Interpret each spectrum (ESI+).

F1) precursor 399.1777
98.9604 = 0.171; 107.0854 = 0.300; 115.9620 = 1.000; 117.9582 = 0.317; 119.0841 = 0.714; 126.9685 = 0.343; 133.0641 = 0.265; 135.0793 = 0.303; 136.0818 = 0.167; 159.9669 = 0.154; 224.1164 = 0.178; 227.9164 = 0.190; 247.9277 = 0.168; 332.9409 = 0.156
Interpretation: Tentative composition C23H27O6+. A better scan would help confirm this. Some main peaks are unassigned, so the spectrum may be mixed. RT = 319 s

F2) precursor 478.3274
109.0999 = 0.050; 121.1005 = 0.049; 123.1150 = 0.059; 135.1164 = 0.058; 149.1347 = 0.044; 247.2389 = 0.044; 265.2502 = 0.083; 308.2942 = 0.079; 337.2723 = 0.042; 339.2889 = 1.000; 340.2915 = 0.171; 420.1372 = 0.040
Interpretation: Tentative composition C24H49NO6P+. The call may need more than this one scan. RT = 356 s.
Fragment ions: m/z 339.2889 C21H39O3+ | m/z 337.2723 C21H37O3+ | m/z 308.2942 C20H38NO+ | m/z 265.2502 C18H33O+ | m/z 247.2389 C18H31+ | m/z 135.1164 C10H15+ | m/z 123.1150 C9H15+ | m/z 121.1005 C9H13+ | m/z 109.0999 C8H13+

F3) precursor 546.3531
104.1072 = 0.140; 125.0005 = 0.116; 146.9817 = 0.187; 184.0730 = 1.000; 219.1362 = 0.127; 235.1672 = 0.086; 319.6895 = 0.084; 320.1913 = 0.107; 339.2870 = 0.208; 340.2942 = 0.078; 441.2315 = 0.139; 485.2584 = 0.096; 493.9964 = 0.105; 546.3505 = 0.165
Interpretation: Ion C28H53NO7P+, likely [M+H]+ of C28H52NO7P; structure open. Likely class: Glycerophospholipids. RT = 362 s.
Fragment ions: m/z 546.3505 C28H53NO7P+ precursor | m/z 339.2870 C21H39O3+ | m/z 235.1672 C15H23O2+ | m/z 219.1362 C14H19O2+ | m/z 184.0730 C5H15NO4P+ | m/z 125.0005 C2H6O4P+ | m/z 104.1072 C5H14NO+

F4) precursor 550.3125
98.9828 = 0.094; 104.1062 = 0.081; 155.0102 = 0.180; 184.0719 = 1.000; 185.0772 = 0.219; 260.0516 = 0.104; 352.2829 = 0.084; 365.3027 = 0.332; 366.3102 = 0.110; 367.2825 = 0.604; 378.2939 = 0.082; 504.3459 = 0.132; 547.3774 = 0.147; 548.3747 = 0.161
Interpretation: Tentative composition C26H49NO9P+. Likely class: Glycerophospholipids. RT = 378 s.
Fragment ions: m/z 367.2825 C22H39O4+ | m/z 366.3102 C19H45NO3P+ | m/z 365.3027 C23H41O3+ | m/z 352.2829 C21H38NO3+ | m/z 260.0516 C6H15NO8P+ | m/z 184.0719 C5H15NO4P+ | m/z 155.0102 C3H8O5P+ | m/z 104.1062 C5H14NO+ | m/z 98.9828 H4O4P+

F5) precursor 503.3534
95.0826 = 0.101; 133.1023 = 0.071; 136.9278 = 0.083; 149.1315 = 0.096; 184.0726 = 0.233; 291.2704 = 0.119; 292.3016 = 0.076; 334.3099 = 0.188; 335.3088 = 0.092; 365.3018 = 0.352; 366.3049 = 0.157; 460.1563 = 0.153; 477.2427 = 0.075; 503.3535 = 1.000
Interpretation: Small ions: 149.1315 C11H17+. RT = 383 s

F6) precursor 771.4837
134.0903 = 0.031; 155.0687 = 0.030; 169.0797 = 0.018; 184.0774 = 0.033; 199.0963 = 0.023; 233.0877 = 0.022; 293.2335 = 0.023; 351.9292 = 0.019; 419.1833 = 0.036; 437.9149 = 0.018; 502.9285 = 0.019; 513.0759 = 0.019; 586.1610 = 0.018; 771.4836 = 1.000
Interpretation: Tentative composition C39H72NaO13+. Another ion of the same compound would help confirm this. RT = 398 s

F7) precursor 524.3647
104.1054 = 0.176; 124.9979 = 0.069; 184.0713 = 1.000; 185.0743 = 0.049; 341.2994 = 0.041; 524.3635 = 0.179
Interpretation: Composition C26H55NO7P+; not identified further. Likely class: Glycerophospholipids. A better scan would help confirm this. RT = 406 s.
Fragment ions: m/z 524.3635 C26H55NO7P+ precursor | m/z 184.0713 C5H15NO4P+ | m/z 124.9979 C2H6O4P+ | m/z 104.1054 C5H14NO+

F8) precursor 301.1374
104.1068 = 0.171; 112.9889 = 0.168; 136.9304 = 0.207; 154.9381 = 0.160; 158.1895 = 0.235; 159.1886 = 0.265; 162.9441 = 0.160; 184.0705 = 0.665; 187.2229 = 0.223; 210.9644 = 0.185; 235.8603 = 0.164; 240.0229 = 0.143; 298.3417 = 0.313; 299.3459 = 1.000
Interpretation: Small ions: 104.1068 C5H14NO+. Commonly read as 104.1068 (choline), though other structures fit. RT = 406 s

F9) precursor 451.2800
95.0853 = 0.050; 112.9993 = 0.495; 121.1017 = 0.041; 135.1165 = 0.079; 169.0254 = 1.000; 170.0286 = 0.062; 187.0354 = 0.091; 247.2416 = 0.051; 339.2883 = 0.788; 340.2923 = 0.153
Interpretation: Ion C22H44O7P+, likely [M+H]+ of C22H43O7P; structure open. Likely class: Glycerophospholipids. RT = 422 s.
Ranked candidates for C22H43O7P [M+H]+: CCCCCCCCC=CCCCCCCCC(=O)OCC(O)COP(=O)(O)OC 30% | CCCCCCCCC=CCCCCCCCC(=O)OC(CO)COP(=O)(O)OC 8% | other 62%
Fragment ions: m/z 339.2883 C21H39O3+ | m/z 247.2416 C18H31+ | m/z 187.0354 C4H12O6P+ | m/z 169.0254 C4H10O5P+ | m/z 135.1165 C10H15+ | m/z 121.1017 C9H13+ | m/z 112.9993 CH6O4P+ | m/z 95.0853 C7H11+

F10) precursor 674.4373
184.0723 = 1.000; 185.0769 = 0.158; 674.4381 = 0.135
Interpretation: Tentative composition C35H65NO9P+. Likely class: Glycerophospholipids. RT = 426 s.
Fragment ions: m/z 674.4381 C35H65NO9P+ precursor | m/z 184.0723 C5H15NO4P+

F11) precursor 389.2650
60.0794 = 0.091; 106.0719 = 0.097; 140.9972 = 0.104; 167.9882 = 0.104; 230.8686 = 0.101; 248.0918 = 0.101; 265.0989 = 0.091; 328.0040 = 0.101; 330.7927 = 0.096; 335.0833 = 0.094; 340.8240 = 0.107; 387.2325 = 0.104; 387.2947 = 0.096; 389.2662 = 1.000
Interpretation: Tentative composition C24H37O4+. A better scan would help confirm this. RT = 438 s

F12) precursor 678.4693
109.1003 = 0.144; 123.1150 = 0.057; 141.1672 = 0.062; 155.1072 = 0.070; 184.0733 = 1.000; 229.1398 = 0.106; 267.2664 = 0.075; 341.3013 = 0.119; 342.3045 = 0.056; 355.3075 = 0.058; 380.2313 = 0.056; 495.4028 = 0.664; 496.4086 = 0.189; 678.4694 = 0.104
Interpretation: A weak lead: PC 27:1;O, C35H68NO9P, [M+H]+. RT = 488 s.
Fragment ions: m/z 678.4694 C35H69NO9P+ precursor | m/z 495.4028 C30H55O5+ | m/z 341.3013 C21H41O3+ | m/z 267.2664 C18H35O+ | m/z 155.1072 C9H15O2+ | m/z 123.1150 C9H15+ | m/z 109.1003 C8H13+

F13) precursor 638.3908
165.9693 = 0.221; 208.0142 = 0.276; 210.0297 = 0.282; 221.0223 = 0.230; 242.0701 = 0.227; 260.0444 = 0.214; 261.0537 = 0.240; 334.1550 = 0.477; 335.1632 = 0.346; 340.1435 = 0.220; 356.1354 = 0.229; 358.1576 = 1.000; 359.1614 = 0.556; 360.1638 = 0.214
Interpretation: Candidate ion formulas, none certain: C33H57N3O7P+ 0.25. RT = 516 s

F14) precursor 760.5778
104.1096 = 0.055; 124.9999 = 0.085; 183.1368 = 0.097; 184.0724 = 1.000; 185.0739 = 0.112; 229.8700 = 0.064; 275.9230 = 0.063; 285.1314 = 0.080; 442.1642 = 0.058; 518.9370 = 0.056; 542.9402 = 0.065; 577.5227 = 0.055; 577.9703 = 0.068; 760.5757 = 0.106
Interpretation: Probably PC 34:1, C42H82NO8P, as [M+H]+. RT = 537 s.
Fragment ions: m/z 760.5757 C42H83NO8P+ precursor | m/z 184.0724 C5H15NO4P+ | m/z 183.1368 C11H19O2+ | m/z 124.9999 C2H6O4P+

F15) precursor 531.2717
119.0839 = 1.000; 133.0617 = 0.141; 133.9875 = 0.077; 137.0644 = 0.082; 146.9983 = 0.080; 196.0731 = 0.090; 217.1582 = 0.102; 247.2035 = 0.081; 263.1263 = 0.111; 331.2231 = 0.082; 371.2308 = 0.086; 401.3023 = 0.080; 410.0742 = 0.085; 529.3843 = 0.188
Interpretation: Tentative composition C24H45NaO9P+. Another ion of the same compound would help confirm this. RT = 549 s.
Fragment ions: m/z 217.1582 C15H21O+ | m/z 133.0617 C7H10NaO+

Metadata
Organism: Homo sapiens
Mass spectrometer: maXis
Study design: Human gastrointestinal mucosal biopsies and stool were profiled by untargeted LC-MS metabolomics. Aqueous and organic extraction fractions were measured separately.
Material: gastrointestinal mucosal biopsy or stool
Method: organic extract, maXis
Title: Human dataset
